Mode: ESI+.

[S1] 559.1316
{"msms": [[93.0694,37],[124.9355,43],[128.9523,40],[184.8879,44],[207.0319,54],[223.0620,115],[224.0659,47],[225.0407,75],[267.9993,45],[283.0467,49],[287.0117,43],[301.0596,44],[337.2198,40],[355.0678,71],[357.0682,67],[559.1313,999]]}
Likely siloxane background ion. A better scan would help confirm this. Estimated probability 0.93. Observed at 496 s.

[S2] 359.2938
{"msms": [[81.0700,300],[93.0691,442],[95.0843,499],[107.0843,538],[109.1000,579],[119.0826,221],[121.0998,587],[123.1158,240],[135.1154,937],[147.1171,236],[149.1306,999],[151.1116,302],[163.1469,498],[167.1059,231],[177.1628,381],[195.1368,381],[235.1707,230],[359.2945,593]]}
Tentatively Lithocholic acid, CC(CCC(=O)O)C1CCC2C3CCC4CC(O)CCC4(C)C3CCC12C (C24H40O3, [M+H-H2O]+). Likely class: Steroids and steroid derivatives. Estimated probability 0.59. Observed at 404 s.
Possible structures for C24H40O3 [M+H-H2O]+ (probability): Lithocholic acid, CC(CCC(=O)O)C1CCC2C3CCC4CC(O)CCC4(C)C3CCC12C: 59%; CC(CCC(=O)O)C1CCC2C3CCC4CCCC(O)C4(C)C3CCC12C: 4%; 7alpha-Hydroxy-5beta-cholan-24-oic Acid, CC(CCC(=O)O)C1CCC2C3C(O)CC4CCCCC4(C)C3CCC12C: 3%; not listed: 34%
Assigned peaks: 81.0700 C6H9+; 93.0691 C7H9+; 95.0843 C7H11+; 107.0843 C8H11+; 109.1000 C8H13+; 121.0998 C9H13+; 123.1158 C9H15+; 135.1154 C10H15+; 147.1171 C11H15+; 151.1116 C10H15O+; 163.1469 C12H19+ (loss of C12H20O2); 167.1059 C10H15O2+ (loss of C14H24); 177.1628 C13H21+ (loss of C11H18O2); 195.1368 C12H19O2+ (loss of C12H20); 359.2945 C24H39O2+ precursor

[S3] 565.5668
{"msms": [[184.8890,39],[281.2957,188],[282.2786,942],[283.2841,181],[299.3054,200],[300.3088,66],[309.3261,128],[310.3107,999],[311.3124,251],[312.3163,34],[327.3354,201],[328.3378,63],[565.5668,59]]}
Best ion formula, uncertain: C36H73N2O2+. The call may need more than this one scan. Observed at 568 s.

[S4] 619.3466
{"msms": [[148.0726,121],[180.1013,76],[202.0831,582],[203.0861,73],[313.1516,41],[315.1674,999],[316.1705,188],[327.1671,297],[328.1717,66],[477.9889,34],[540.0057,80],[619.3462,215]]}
Likely Stercobilinogen, CCC1C(=O)NC(Cc2[nH]c(Cc3[nH]c(CC4NC(=O)C(C)C4CC)c(C)c3CCC(=O)O)c(CCC(=O)O)c2C)C1C (C33H48N4O6, [M+Na]+). Estimated probability 0.71. Observed at 318 s.
Possible structures for C33H48N4O6 [M+Na]+ (probability): Stercobilinogen, CCC1C(=O)NC(Cc2[nH]c(Cc3[nH]c(CC4NC(=O)C(C)C4CC)c(C)c3CCC(=O)O)c(CCC(=O)O)c2C)C1C: 71%; not listed: 29%
Assigned peaks: 148.0726 C7H11NNaO+; 180.1013 C10H14NO2+; 202.0831 C10H13NNaO2+; 313.1516 C16H22N2NaO3+; 327.1671 C17H24N2NaO3+; 619.3462 C33H48N4NaO6+ precursor

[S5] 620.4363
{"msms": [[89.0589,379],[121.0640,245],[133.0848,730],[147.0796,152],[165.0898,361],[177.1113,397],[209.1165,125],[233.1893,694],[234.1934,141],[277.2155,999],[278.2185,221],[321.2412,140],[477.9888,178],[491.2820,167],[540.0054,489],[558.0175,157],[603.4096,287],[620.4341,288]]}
Tentatively CCCCCCCCc1ccc(OCCOCCOCCOCCOCCOCCOCCOCCOCCO)cc1 or a related isomer (C32H58O10, [M+NH4]+). Likely class: Benzene and substituted derivatives. Estimated probability 0.52. Observed at 395 s.
Possible structures for C32H58O10 [M+NH4]+ (probability): Igepal CA, CC(C)(C)CC(C)(C)c1ccc(OCCOCCOCCOCCOCCOCCOCCOCCOCCO)cc1: 30%; CCCCCCCCc1ccc(OCCOCCOCCOCCOCCOCCOCCOCCOCCO)cc1: 14%; not listed: 56%
Assigned peaks: 89.0589 C4H9O2+; 121.0640 C8H9O+; 133.0848 C6H13O3+; 147.0796 C10H11O+; 165.0898 C10H13O2+; 177.1113 C8H17O4+; 209.1165 C12H17O3+; 233.1893 C16H25O+; 277.2155 C18H29O2+; 321.2412 C20H33O3+; 491.2820 C24H43O10+ (loss of C8H19N); 603.4096 C32H59O10+ (loss of NH3); 620.4341 C32H62NO10+ precursor

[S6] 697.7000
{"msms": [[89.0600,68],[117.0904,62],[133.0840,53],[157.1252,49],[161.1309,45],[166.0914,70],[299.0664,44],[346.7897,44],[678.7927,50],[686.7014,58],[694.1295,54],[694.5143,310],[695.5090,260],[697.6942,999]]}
Small ions: 117.0904 C6H13O2+, 89.0600 C4H9O2+. Possible markers: 89.0600 (polyethylene glycol unit). No confident formula. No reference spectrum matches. Observed at 564 s.

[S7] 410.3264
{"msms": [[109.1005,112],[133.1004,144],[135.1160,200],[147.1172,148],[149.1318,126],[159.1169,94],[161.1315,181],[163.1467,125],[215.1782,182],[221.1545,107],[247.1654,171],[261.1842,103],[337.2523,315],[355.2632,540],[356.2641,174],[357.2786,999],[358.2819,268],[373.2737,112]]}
[M+NH4]+ of C24H40O4; probably Deoxycholic acid, CC(CCC(=O)O)C1CCC2C3CCC4CC(O)CCC4(C)C3CC(O)C12C or a near isomer. Likely class: Steroids and steroid derivatives. Estimated probability 0.90. Observed at 358 s.
Possible structures for C24H40O4 [M+NH4]+ (probability): Deoxycholic acid, CC(CCC(=O)O)C1CCC2C3CCC4CC(O)CCC4(C)C3CC(O)C12C: 15%; Hyodeoxycholic acid, CC(CCC(=O)O)C1CCC2C3CC(O)C4CC(O)CCC4(C)C3CCC12C: 11%; ChenoDeoxyCholic acid, CC(CCC(=O)O)C1CCC2C3C(O)CC4CC(O)CCC4(C)C3CCC12C: 7%; CC1CCC2(C)C(C1)CC(O)C1C3CCC(C(C)CCC(=O)O)C3C(O)CC12: 6%; CC(CCC(=O)O)C1CCC2C3CCC4CC(O)CCC4(C)C3C(O)CC12C: 4%; not listed: 57%
Assigned peaks: 109.1005 C8H13+; 133.1004 C10H13+; 135.1160 C10H15+; 149.1318 C11H17+; 159.1169 C12H15+; 161.1315 C12H17+; 163.1467 C12H19+; 215.1782 C16H23+ (loss of C8H21NO4); 357.2786 C24H37O2+ (loss of 2 H2O + NH3)

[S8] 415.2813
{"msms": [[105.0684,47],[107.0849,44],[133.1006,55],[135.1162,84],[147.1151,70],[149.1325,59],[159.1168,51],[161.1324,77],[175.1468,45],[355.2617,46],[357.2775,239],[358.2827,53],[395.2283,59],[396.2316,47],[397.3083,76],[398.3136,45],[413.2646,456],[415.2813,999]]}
The ion is C24H40NaO4+. Observed at 357 s.

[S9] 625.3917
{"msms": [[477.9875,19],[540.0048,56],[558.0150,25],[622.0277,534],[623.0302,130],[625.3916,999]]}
The ion is C32H58NaO10+. Another ion of the same compound would help confirm this. Observed at 397 s.

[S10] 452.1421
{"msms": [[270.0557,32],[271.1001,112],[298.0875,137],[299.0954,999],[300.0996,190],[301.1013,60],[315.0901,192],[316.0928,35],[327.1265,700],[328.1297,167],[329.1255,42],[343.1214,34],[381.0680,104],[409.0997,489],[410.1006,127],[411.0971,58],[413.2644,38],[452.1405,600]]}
Formula candidates: C21H21F3N3O5+ 0.16. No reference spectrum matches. Observed at 333 s.

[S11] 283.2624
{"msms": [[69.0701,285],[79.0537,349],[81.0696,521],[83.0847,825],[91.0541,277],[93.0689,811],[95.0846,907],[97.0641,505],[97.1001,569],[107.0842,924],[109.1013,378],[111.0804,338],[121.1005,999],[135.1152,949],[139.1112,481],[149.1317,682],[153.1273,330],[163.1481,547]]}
C18H35O2+; most likely C18H34O2 as [M+H]+. No structure assigned. Likely class: Fatty Acyls. Estimated probability 0.86. Observed at 419 s.
Assigned peaks: 69.0701 C5H9+; 79.0537 C6H7+; 81.0696 C6H9+; 83.0847 C6H11+; 91.0541 C7H7+ (loss of C11H28O2); 93.0689 C7H9+ (loss of C11H26O2); 95.0846 C7H11+ (loss of C11H24O2); 97.0641 C6H9O+ (loss of C12H26O); 97.1001 C7H13+ (loss of C11H22O2); 107.0842 C8H11+ (loss of C10H24O2); 109.1013 C8H13+ (loss of C10H22O2); 111.0804 C7H11O+ (loss of C11H24O); 121.1005 C9H13+ (loss of C9H22O2); 139.1112 C9H15O+ (loss of C9H20O); 149.1317 C11H17+ (loss of C7H18O2); 153.1273 C10H17O+ (loss of C8H18O)

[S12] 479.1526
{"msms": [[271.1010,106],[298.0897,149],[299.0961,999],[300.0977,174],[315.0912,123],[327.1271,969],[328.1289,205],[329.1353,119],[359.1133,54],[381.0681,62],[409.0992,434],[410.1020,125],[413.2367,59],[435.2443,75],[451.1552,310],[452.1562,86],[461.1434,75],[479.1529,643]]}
Losses from the precursor: CO to 451.1552. Formula candidates: C22H24N4NaO7+ 0.10. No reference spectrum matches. Observed at 325 s.

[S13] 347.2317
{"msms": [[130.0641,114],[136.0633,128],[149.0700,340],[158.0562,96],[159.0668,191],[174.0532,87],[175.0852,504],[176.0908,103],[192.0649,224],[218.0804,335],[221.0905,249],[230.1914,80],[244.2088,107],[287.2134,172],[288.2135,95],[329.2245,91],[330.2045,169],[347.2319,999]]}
C20H31N2O3+; most likely C20H30N2O3 as [M+H]+. No structure assigned. Estimated probability 0.87. Observed at 313 s.
Assigned peaks: 130.0641 C9H8N+; 136.0633 C7H8N2O+•; 149.0700 C8H9N2O+ (loss of C12H22O2); 159.0668 C10H9NO+•; 175.0852 C10H11N2O+ (loss of C10H20O2); 192.0649 C10H10NO3+ (loss of C10H21N); 218.0804 C12H12NO3+ (loss of C8H19N); 221.0905 C11H13N2O3+ (loss of C9H18); 330.2045 C20H28NO3+ (loss of NH3); 347.2319 C20H31N2O3+ precursor

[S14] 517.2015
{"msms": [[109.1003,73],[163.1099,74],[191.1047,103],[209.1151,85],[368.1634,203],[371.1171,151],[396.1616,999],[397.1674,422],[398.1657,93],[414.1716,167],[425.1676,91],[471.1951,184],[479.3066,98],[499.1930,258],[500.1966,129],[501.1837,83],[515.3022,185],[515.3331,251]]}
Losses from the precursor: CH2O2 to 471.1951. Small ions: 109.1003 C8H13+. Formula candidates: C19H35N4NaO9P+ 0.11. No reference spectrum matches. Observed at 366 s.

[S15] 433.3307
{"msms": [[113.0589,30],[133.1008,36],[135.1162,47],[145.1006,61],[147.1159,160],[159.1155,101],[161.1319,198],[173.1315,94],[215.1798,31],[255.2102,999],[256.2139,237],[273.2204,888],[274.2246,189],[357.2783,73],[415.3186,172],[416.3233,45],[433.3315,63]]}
Tentatively Barbourgenin, CC1C2C(CC3C4CCC5CC(O)CCC5(C)C4CCC32C)OC12CCC(CO)CO2 or a related isomer (C27H44O4, [M+H]+). Estimated probability 0.50. Observed at 415 s.
Assigned peaks: 135.1162 C10H15+; 145.1006 C11H13+; 147.1159 C11H15+; 159.1155 C12H15+; 161.1319 C12H17+; 173.1315 C13H17+; 255.2102 C19H27+ (loss of C8H18O4); 273.2204 C19H29O+ (loss of C8H16O3); 357.2783 C24H37O2+ (loss of C3H8O2); 415.3186 C27H43O3+ (loss of H2O); 433.3315 C27H45O4+ precursor

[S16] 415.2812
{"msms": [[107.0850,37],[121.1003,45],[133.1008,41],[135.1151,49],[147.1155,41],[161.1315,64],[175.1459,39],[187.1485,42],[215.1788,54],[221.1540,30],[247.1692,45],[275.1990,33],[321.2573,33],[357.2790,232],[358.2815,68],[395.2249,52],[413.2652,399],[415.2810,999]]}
The ion is C24H40NaO4+. Observed at 356 s.

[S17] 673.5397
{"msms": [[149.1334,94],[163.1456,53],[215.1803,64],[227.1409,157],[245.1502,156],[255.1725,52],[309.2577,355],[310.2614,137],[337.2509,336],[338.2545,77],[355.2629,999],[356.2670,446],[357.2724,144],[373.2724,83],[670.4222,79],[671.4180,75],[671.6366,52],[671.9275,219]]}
The ion is C42H73O6+. A better scan would help confirm this. Estimated probability 0.92. Observed at 561 s.
Assigned peaks: 255.1725 C18H23O+; 309.2577 C23H33+; 337.2509 C24H33O+; 355.2629 C24H35O2+; 373.2724 C24H37O3+

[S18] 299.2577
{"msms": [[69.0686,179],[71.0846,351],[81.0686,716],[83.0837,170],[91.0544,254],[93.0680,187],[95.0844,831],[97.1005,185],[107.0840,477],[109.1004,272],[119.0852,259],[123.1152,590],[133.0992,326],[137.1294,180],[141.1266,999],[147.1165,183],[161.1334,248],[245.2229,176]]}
C18H35O3+; most likely C18H34O3 as [M+H]+. No structure assigned. A better scan would help confirm this. Estimated probability 0.76. Observed at 432 s.
Possible structures for C18H34O3 [M+H]+ (probability): FA 18:1+1O, CCCCCCCCC1OC1CCCCCCCC(=O)O: 28%; 10-Oxooctadecanoic acid, CCCCCCCCC(=O)CCCCCCCCC(=O)O: 4%; 12-Oxooctadecanoic acid, CCCCCCC(=O)CCCCCCCCCCC(=O)O: 3%; not listed: 65%
Assigned peaks: 71.0846 C5H11+; 81.0686 C6H9+; 91.0544 C7H7+; 95.0844 C7H11+; 97.1005 C7H13+; 109.1004 C8H13+ (loss of C10H22O3); 119.0852 C9H11+ (loss of C9H24O3); 141.1266 C9H17O+ (loss of C9H18O2); 147.1165 C11H15+ (loss of C7H20O3)

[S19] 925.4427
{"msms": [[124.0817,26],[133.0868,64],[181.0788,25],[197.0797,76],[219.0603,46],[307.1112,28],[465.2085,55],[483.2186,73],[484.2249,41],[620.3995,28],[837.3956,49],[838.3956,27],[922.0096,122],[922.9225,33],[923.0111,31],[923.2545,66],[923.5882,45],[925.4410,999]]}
Best ion formula, uncertain: C44H70NaO19+. A better scan would help confirm this. Observed at 530 s.

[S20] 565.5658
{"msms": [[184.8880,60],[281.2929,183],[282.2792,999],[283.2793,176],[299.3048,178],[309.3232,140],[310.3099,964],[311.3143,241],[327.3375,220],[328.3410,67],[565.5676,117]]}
Best ion formula, uncertain: C36H73N2O2+. The call may need more than this one scan. Estimated probability 0.83. Observed at 567 s.
Possible structures for C36H72N2O2 [M+H]+ (probability): N-[2-(hexadecanoylamino)ethyl]octadecanamide, CCCCCCCCCCCCCCCCCC(=O)NCCNC(=O)CCCCCCCCCCCCCCC: 11%; CCCCCCCCCCCCCCCC(=O)NCCN(CC)C(=O)CCCCCCCCCCCCCCC (in silico): 5%; not listed: 84%
Assigned peaks: 281.2929 C18H37N2+; 282.2792 C18H36NO+; 299.3048 C18H39N2O+; 310.3099 C20H40NO+; 565.5676 C36H73N2O2+ precursor

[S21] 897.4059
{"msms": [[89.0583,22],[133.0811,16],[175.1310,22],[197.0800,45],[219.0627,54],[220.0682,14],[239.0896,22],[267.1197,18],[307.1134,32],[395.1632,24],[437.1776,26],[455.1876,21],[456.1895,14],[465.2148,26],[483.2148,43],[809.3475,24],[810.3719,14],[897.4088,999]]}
C42H66NaO19+; most likely C42H66O19 as [M+Na]+. No structure assigned. Likely class: Organooxygen compounds. Estimated probability 0.83. Observed at 507 s.
Possible structures for C42H66O19 [M+Na]+ (probability): CC(=O)OC1C(OC(=O)C(C)C)C(COC(=O)C(C)C)OC1(COC(=O)C(C)C)OC1OC(COC(=O)C(C)C)C(OC(=O)C(C)C)C(OC(=O)C(C)C)C1OC(=O)C(C)C: 9%; CC(=O)OCC1OC(OC2OC(COC(=O)C(C)C)C(OC(=O)C(C)C)C(OC(=O)C(C)C)C2OC(=O)C(C)C)C(OC(=O)C(C)C)C(OC(=O)C(C)C)C1OC(=O)C(C)C: 9%; CC(=O)OC1C(COC(=O)C(C)C)OC(OC2OC(COC(=O)C(C)C)C(OC(=O)C(C)C)C(OC(=O)C(C)C)C2OC(=O)C(C)C)C(OC(=O)C(C)C)C1OC(=O)C(C)C: 8%; not listed: 74%
Assigned peaks: 197.0800 C10H13O4+; 219.0627 C10H12NaO4+; 239.0896 C12H15O5+; 267.1197 C12H20NaO5+; 307.1134 C14H20NaO6+; 395.1632 C27H23O3+; 483.2148 C31H31O5+; 897.4088 C42H66NaO19+ precursor

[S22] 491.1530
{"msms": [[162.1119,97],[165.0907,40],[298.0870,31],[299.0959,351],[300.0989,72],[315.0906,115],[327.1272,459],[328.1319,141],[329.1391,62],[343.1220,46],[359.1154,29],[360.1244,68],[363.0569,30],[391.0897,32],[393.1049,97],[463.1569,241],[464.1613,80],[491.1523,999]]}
Losses from the precursor: CO to 463.1569. Small ions: 162.1119 C7H16NO3+. No confident formula. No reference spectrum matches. Observed at 341 s.

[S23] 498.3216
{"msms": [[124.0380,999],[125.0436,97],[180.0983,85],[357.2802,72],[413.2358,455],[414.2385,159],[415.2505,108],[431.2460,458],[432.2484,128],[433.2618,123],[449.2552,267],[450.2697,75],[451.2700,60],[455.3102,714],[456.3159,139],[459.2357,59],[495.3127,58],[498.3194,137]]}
The ion is C30H44NO5+. A better scan would help confirm this. Observed at 415 s.

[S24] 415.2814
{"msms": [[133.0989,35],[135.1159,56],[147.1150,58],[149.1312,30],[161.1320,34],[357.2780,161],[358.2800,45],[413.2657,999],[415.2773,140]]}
The ion is C24H40NaO4+. Observed at 333 s.

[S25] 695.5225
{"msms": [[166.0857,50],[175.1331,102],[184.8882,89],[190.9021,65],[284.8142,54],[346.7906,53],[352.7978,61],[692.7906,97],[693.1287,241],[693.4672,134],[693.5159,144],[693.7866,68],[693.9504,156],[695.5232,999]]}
The ion is C42H72NaO6+. Another ion of the same compound would help confirm this. Observed at 561 s.

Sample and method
Source: Homo sapiens
MS platform: maXis
Preparation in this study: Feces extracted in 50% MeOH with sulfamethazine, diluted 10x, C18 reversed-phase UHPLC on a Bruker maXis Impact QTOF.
Extract: 50% methanol
Method: C18 RP-UHPLC, Bruker maXis Impact
Material: feces
Treatment: no buffer
Clinical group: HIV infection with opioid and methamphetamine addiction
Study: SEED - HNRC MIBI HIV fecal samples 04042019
